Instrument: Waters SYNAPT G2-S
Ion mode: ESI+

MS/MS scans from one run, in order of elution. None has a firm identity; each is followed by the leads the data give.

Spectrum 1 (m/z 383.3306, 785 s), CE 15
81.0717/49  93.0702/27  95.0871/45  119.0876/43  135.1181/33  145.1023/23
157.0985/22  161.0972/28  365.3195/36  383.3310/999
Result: The ion is C27H43O+.

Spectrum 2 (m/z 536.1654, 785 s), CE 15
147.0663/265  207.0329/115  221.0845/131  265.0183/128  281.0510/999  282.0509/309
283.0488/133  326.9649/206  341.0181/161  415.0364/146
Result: Likely siloxane background ion. Estimated probability 0.95.

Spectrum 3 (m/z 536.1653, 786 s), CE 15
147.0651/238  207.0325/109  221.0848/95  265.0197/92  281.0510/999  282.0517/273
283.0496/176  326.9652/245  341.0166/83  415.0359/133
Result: Likely siloxane background ion. Estimated probability 0.95.

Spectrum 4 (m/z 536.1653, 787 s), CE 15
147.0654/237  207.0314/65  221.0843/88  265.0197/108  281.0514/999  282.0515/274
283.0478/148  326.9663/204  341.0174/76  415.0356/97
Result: Likely siloxane background ion. Estimated probability 0.95.

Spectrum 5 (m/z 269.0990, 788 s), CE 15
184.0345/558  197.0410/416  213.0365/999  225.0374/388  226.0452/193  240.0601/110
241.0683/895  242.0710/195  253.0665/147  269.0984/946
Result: Tentatively 2,4-Diethyl-thioxanthen-9-one, CCc1cc(CC)c2sc3ccccc3c(=O)c2c1 (C17H16OS, [M+H]+). Class: Benzothiophenes. A better scan would help confirm this. Estimated probability 0.54.
Peak assignments: 269.0984 = precursor; 253.0665 = C16H13OS+ loss of CH4; 241.0683 = C15H13OS+ loss of C2H4; 225.0374 = C14H9OS+ loss of C3H8; 213.0365 = C13H9OS+ loss of C4H8; 197.0410 = C13H9S+ loss of C4H8O
Candidates for C17H16OS [M+H]+, with the chance of each: 2,4-Diethyl-thioxanthen-9-one, CCc1cc(CC)c2sc3ccccc3c(=O)c2c1, p=54%; 1,2-diethylthioxanthen-9-one, CCc1ccc2sc3ccccc3c(=O)c2c1CC, p=4%; other, p=42%

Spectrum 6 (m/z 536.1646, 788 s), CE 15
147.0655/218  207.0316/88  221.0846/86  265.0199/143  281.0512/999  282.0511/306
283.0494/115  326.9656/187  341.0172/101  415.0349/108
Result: Likely siloxane background ion. Estimated probability 0.95.

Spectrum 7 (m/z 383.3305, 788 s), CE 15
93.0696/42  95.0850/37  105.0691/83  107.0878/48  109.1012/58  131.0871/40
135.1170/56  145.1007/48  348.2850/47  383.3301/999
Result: Tentative composition C27H43O+. Estimated probability 0.85.
Peak assignments: 383.3301 = precursor; 145.1007 = C11H13+; 135.1170 = C10H15+; 109.1012 = C8H13+; 105.0691 = C8H9+; 95.0850 = C7H11+; 93.0696 = C7H9+
Candidates for C27H46O3 [M+H-2H2O]+, with the chance of each: 7alpha,25-dihydroxycholesterol, CC(CCCC(C)(C)O)C1CCC2C3C(O)C=C4CC(O)CCC4(C)C3CCC12C, p=9%; cholest-5-ene-3beta,7alpha,26-triol, CC(CO)CCCC(C)C1CCC2C3C(O)C=C4CC(O)CCC4(C)C3CCC12C, p=5%; 4beta,7alpha-dihydroxycholesterol, CC(C)CCCC(C)C1CCC2C3C(O)C=C4C(O)C(O)CCC4(C)C3CCC12C, p=4%; other, p=82%

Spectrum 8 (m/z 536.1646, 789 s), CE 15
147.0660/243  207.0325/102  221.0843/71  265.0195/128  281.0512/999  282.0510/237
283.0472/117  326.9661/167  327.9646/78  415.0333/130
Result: Likely siloxane background ion. Estimated probability 0.95.

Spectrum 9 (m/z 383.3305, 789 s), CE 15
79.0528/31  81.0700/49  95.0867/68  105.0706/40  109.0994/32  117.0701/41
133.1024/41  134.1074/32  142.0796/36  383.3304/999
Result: [M+H-H2O]+ of C27H44O2; a weak lead is alfacalcidol, C=C1C(=CC=C2CCCC3(C)C2CCC3C(C)CCCC(C)C)CC(O)CC1O or something close to it. A better scan would help confirm this. Estimated probability 0.51.
Peak assignments: 383.3304 = precursor; 133.1024 = C10H13+; 117.0701 = C9H9+; 109.0994 = C8H13+; 105.0706 = C8H9+; 95.0867 = C7H11+; 81.0700 = C6H9+; 79.0528 = C6H7+
Candidates for C27H44O2 [M+H-H2O]+, with the chance of each: alfacalcidol, C=C1C(=CC=C2CCCC3(C)C2CCC3C(C)CCCC(C)C)CC(O)CC1O, p=31%; C=C1CCC(O)CC1=CC=C1C(O)CCC2(C)C1CCC2C(C)CCCC(C)C, p=17%; C=C1C(O)CC(=CC=C2CCCC3(C)C2CCC3C(C)CCCC(C)C)CC1O, p=9%; C=C1C(=CC=C2CCCC3(C)C2CCC3C(C)CCCC(C)C)CCC(O)C1O, p=5%; C=C1CC(O)C(O)CC1=CC=C1CCCC2(C)C1CCC2C(C)CCCC(C)C, p=4%; other, p=34%

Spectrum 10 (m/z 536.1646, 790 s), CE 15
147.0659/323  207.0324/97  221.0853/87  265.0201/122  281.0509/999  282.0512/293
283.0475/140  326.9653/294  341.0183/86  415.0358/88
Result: Likely siloxane background ion. Estimated probability 0.95.

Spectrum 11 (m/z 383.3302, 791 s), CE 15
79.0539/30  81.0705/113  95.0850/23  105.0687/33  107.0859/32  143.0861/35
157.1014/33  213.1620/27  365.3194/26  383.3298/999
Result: Tentative composition C27H43O+. Estimated probability 0.85.
Peak assignments: 383.3298 = precursor; 365.3194 = C27H41+ loss of H2O; 213.1620 = C16H21+; 157.1014 = C12H13+; 143.0861 = C11H11+; 107.0859 = C8H11+; 105.0687 = C8H9+; 95.0850 = C7H11+; 81.0705 = C6H9+; 79.0539 = C6H7+
Candidates, with the chance of each: 7alpha,25-dihydroxycholesterol, CC(CCCC(C)(C)O)C1CCC2C3C(O)C=C4CC(O)CCC4(C)C3CCC12C as [M+H-2H2O]+, p=6%; cholest-5-ene-3beta,7alpha,26-triol, CC(CO)CCCC(C)C1CCC2C3C(O)C=C4CC(O)CCC4(C)C3CCC12C as [M+H-2H2O]+, p=5%; CC(C)CCCC(C)C1CCC2C3C=CC4CC(=O)C=CC4(C)C3CCC12C as [M+H]+, p=3%; other, p=86%

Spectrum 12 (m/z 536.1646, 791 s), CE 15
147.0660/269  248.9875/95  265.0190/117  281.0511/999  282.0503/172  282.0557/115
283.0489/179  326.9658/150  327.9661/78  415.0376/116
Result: Likely siloxane background ion. Estimated probability 0.95.

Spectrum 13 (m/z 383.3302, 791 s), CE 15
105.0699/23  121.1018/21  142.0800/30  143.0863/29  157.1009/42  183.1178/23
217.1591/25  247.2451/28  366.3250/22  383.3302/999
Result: Tentative composition C27H43O+. Estimated probability 0.85.
Peak assignments: 383.3302 = precursor; 217.1591 = C15H21O+; 183.1178 = C14H15+; 157.1009 = C12H13+; 143.0863 = C11H11+; 121.1018 = C9H13+; 105.0699 = C8H9+
Candidates, with the chance of each: alfacalcidol, C=C1C(=CC=C2CCCC3(C)C2CCC3C(C)CCCC(C)C)CC(O)CC1O as [M+H-H2O]+, p=23%; CC(C)CCCC(C)C1CCC2C3=CC=C4CC(O)C=CC4(C)C3CCC21C as [M+H]+, p=7%; other, p=70%

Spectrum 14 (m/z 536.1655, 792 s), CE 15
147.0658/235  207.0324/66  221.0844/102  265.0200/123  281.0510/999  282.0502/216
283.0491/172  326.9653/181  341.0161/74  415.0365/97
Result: Likely siloxane background ion. Estimated probability 0.95.

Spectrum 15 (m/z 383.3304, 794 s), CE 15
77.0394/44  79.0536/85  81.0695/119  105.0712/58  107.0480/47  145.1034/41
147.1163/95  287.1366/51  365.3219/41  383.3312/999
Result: Tentative composition C27H43O+. Estimated probability 0.66.
Peak assignments: 383.3312 = precursor; 365.3219 = C27H41+ loss of H2O; 147.1163 = C11H15+; 107.0480 = C7H7O+; 105.0712 = C8H9+; 81.0695 = C6H9+; 79.0536 = C6H7+; 77.0394 = C6H5+
Candidates, with the chance of each: alfacalcidol, C=C1C(=CC=C2CCCC3(C)C2CCC3C(C)CCCC(C)C)CC(O)CC1O as [M+H-H2O]+, p=9%; 7-dehydrodesmosterol, CC(C)=CCCC(C)C1CCC2C3=CC=C4CC(O)CCC4(C)C3CCC21C as [M+H]+, p=7%; C=C(C)CCCC(C)C1CCC2C3=CC=C4CC(O)CCC4(C)C3CCC21C as [M+H]+, p=5%; CC(C)CCC(O)C(C)C1CCC2C3C=CC4=CC=CCC4(C)C3CCC12C as [M+H]+, p=4%; other, p=75%

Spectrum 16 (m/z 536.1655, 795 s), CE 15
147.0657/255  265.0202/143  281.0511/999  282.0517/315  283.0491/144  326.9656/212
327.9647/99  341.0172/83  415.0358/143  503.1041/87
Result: Likely siloxane background ion. Estimated probability 0.95.

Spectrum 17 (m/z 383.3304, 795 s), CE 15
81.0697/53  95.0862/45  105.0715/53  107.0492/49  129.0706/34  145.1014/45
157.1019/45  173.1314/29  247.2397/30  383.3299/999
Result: Tentative composition C27H43O+. Class: Steroids and steroid derivatives. Estimated probability 0.85.
Peak assignments: 383.3299 = precursor; 247.2397 = C18H31+; 173.1314 = C13H17+; 157.1019 = C12H13+; 145.1014 = C11H13+; 129.0706 = C10H9+; 107.0492 = C7H7O+; 95.0862 = C7H11+; 81.0697 = C6H9+
Candidates, with the chance of each: alfacalcidol, C=C1C(=CC=C2CCCC3(C)C2CCC3C(C)CCCC(C)C)CC(O)CC1O as [M+H-H2O]+, p=9%; 4beta,7alpha-dihydroxycholesterol, CC(C)CCCC(C)C1CCC2C3C(O)C=C4C(O)C(O)CCC4(C)C3CCC12C as [M+H-2H2O]+, p=4%; other, p=87%

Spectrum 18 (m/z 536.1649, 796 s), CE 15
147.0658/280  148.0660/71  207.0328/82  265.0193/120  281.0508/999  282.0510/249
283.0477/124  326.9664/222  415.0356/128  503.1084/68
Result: Likely siloxane background ion. Estimated probability 0.95.

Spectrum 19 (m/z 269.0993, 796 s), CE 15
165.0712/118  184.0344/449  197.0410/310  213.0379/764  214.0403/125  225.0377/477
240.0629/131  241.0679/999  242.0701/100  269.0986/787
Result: Tentatively 2,4-Diethyl-thioxanthen-9-one, CCc1cc(CC)c2sc3ccccc3c(=O)c2c1 (C17H16OS, [M+H]+). Class: Benzothiophenes. A better scan would help confirm this. Estimated probability 0.54.
Peak assignments: 269.0986 = precursor; 241.0679 = C15H13OS+ loss of C2H4; 225.0377 = C14H9OS+ loss of C3H8; 213.0379 = C13H9OS+ loss of C4H8; 197.0410 = C13H9S+ loss of C4H8O; 165.0712 = C10H13S+
Candidates for C17H16OS [M+H]+, with the chance of each: 2,4-Diethyl-thioxanthen-9-one, CCc1cc(CC)c2sc3ccccc3c(=O)c2c1, p=54%; 1,2-diethylthioxanthen-9-one, CCc1ccc2sc3ccccc3c(=O)c2c1CC, p=4%; other, p=42%

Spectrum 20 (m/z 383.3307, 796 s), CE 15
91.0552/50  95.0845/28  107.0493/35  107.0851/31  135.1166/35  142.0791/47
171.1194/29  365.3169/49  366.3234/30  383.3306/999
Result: Tentative composition C27H43O+. Estimated probability 0.85.
Peak assignments: 383.3306 = precursor; 365.3169 = C27H41+ loss of H2O; 135.1166 = C10H15+; 107.0851 = C8H11+; 107.0493 = C7H7O+; 95.0845 = C7H11+; 91.0552 = C7H7+
Candidates, with the chance of each: alfacalcidol, C=C1C(=CC=C2CCCC3(C)C2CCC3C(C)CCCC(C)C)CC(O)CC1O as [M+H-H2O]+, p=6%; CC(C)CCCC(C)C1CCC2C3C=CC4CC(=O)C=CC4(C)C3CCC12C as [M+H]+, p=4%; other, p=90%

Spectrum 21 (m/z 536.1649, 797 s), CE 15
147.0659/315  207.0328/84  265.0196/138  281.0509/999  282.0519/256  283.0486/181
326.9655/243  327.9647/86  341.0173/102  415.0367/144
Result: Likely siloxane background ion. Estimated probability 0.95.

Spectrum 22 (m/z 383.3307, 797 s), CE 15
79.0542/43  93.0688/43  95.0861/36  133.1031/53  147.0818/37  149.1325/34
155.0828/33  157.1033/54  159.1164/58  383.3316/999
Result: The ion is C27H43O+. A better scan would help confirm this. Estimated probability 0.98.
Peak assignments: 383.3316 = precursor; 159.1164 = C12H15+; 149.1325 = C11H17+; 95.0861 = C7H11+; 93.0688 = C7H9+; 79.0542 = C6H7+
Candidates, with the chance of each: alfacalcidol, C=C1C(=CC=C2CCCC3(C)C2CCC3C(C)CCCC(C)C)CC(O)CC1O as [M+H-H2O]+, p=32%; C=C1CCC(OO)CC1=CC=C1CCCC2(C)C1CCC2C(C)CCCC(C)C as [M+H-H2O]+, p=9%; Calcidiol, C=C1CCC(O)CC1=CC=C1CCCC2(C)C1CCC2C(C)CCCC(C)(C)O as [M+H-H2O]+, p=5%; CC(C)CCCC(C)C1CCC2C3=CC=C4CC(O)C=CC4(C)C3CCC21C as [M+H]+, p=4%; C=C1CCC(O)(O)CC1=CC=C1CCCC2(C)C1CCC2C(C)CCCC(C)C as [M+H-H2O]+, p=4%; other, p=46%

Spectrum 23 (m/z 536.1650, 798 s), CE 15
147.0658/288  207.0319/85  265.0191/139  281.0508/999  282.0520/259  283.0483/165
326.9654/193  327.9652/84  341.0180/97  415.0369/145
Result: Likely siloxane background ion. Estimated probability 0.95.

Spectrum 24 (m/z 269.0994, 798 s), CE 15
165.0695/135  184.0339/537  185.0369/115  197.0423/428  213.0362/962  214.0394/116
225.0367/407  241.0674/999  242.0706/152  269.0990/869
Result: Tentatively 2,4-Diethyl-thioxanthen-9-one, CCc1cc(CC)c2sc3ccccc3c(=O)c2c1 (C17H16OS, [M+H]+). Class: Benzothiophenes. A better scan would help confirm this. Estimated probability 0.59.
Peak assignments: 269.0990 = precursor; 241.0674 = C15H13OS+ loss of C2H4; 225.0367 = C14H9OS+ loss of C3H8; 213.0362 = C13H9OS+ loss of C4H8; 197.0423 = C13H9S+ loss of C4H8O; 165.0695 = C13H9+
Candidates for C17H16OS [M+H]+, with the chance of each: 2,4-Diethyl-thioxanthen-9-one, CCc1cc(CC)c2sc3ccccc3c(=O)c2c1, p=59%; 1,2-diethylthioxanthen-9-one, CCc1ccc2sc3ccccc3c(=O)c2c1CC, p=3%; other, p=38%

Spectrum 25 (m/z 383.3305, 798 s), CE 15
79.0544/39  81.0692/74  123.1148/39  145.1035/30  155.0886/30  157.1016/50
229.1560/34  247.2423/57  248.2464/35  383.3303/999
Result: Tentative composition C27H43O+. Class: Steroids and steroid derivatives. Estimated probability 0.78.
Peak assignments: 383.3303 = precursor; 247.2423 = C18H31+; 229.1560 = C16H21O+; 157.1016 = C12H13+; 123.1148 = C9H15+; 81.0692 = C6H9+; 79.0544 = C6H7+

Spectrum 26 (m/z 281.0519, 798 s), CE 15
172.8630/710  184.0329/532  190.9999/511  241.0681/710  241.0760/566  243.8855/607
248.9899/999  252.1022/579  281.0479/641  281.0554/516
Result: No confident match or formula.

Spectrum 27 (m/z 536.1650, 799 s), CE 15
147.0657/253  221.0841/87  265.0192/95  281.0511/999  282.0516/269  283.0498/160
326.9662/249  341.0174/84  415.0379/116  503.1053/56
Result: Likely siloxane background ion. Estimated probability 0.95.

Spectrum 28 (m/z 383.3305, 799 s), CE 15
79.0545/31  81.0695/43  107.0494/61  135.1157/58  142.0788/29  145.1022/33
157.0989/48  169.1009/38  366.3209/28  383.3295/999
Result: Tentative composition C27H43O+. Estimated probability 0.85.
Peak assignments: 383.3295 = precursor; 169.1009 = C13H13+; 157.0989 = C12H13+; 145.1022 = C11H13+; 135.1157 = C10H15+; 107.0494 = C7H7O+; 81.0695 = C6H9+; 79.0545 = C6H7+
Candidates, with the chance of each: alfacalcidol, C=C1C(=CC=C2CCCC3(C)C2CCC3C(C)CCCC(C)C)CC(O)CC1O as [M+H-H2O]+, p=6%; 7alpha,25-dihydroxycholesterol, CC(CCCC(C)(C)O)C1CCC2C3C(O)C=C4CC(O)CCC4(C)C3CCC12C as [M+H-2H2O]+, p=4%; CC(C)CCCC(C)C1CCC2C3C=CC4CC(=O)C=CC4(C)C3CCC12C as [M+H]+, p=4%; cholest-5-ene-3beta,7alpha,26-triol, CC(CO)CCCC(C)C1CCC2C3C(O)C=C4CC(O)CCC4(C)C3CCC12C as [M+H-2H2O]+, p=3%; other, p=83%

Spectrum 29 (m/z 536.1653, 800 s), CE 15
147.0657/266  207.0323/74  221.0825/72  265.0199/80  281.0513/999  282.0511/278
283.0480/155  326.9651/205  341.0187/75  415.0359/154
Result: Likely siloxane background ion. Estimated probability 0.95.

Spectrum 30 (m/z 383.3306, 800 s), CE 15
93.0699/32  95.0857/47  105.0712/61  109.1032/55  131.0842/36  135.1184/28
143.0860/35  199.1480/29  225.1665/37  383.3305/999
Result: Tentative composition C27H43O+. Estimated probability 0.85.
Peak assignments: 383.3305 = precursor; 199.1480 = C15H19+; 143.0860 = C11H11+; 131.0842 = C10H11+; 105.0712 = C8H9+; 95.0857 = C7H11+; 93.0699 = C7H9+
Candidates, with the chance of each: 7alpha,25-dihydroxycholesterol, CC(CCCC(C)(C)O)C1CCC2C3C(O)C=C4CC(O)CCC4(C)C3CCC12C as [M+H-2H2O]+, p=6%; cholest-5-ene-3beta,7alpha,26-triol, CC(CO)CCCC(C)C1CCC2C3C(O)C=C4CC(O)CCC4(C)C3CCC12C as [M+H-2H2O]+, p=5%; alfacalcidol, C=C1C(=CC=C2CCCC3(C)C2CCC3C(C)CCCC(C)C)CC(O)CC1O as [M+H-H2O]+, p=4%; other, p=85%

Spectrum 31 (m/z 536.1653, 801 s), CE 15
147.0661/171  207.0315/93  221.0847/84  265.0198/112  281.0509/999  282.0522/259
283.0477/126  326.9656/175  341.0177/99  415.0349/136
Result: Likely siloxane background ion. Estimated probability 0.95.

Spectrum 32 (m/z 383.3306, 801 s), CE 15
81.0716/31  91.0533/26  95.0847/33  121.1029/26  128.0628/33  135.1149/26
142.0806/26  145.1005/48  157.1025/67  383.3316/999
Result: Tentative composition C27H43O+. Class: Steroids and steroid derivatives. Estimated probability 0.66.
Peak assignments: 145.1005 = C11H13+; 135.1149 = C10H15+; 95.0847 = C7H11+; 91.0533 = C7H7+

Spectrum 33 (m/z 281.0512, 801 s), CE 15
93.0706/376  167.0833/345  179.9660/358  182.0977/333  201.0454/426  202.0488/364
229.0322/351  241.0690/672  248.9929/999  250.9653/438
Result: Unassigned.

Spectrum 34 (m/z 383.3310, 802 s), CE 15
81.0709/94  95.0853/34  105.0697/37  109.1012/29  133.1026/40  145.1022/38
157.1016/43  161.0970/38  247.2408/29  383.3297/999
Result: Tentative composition C27H43O+. Class: Steroids and steroid derivatives. Estimated probability 0.85.
Peak assignments: 383.3297 = precursor; 247.2408 = C18H31+; 161.0970 = C11H13O+; 157.1016 = C12H13+; 145.1022 = C11H13+; 109.1012 = C8H13+; 105.0697 = C8H9+; 95.0853 = C7H11+; 81.0709 = C6H9+
Candidates, with the chance of each: alfacalcidol, C=C1C(=CC=C2CCCC3(C)C2CCC3C(C)CCCC(C)C)CC(O)CC1O as [M+H-H2O]+, p=9%; cholest-5-ene-3beta,7alpha,26-triol, CC(CO)CCCC(C)C1CCC2C3C(O)C=C4CC(O)CCC4(C)C3CCC12C as [M+H-2H2O]+, p=7%; 4beta,7alpha-dihydroxycholesterol, CC(C)CCCC(C)C1CCC2C3C(O)C=C4C(O)C(O)CCC4(C)C3CCC12C as [M+H-2H2O]+, p=5%; 7alpha,25-dihydroxycholesterol, CC(CCCC(C)(C)O)C1CCC2C3C(O)C=C4CC(O)CCC4(C)C3CCC12C as [M+H-2H2O]+, p=4%; other, p=75%
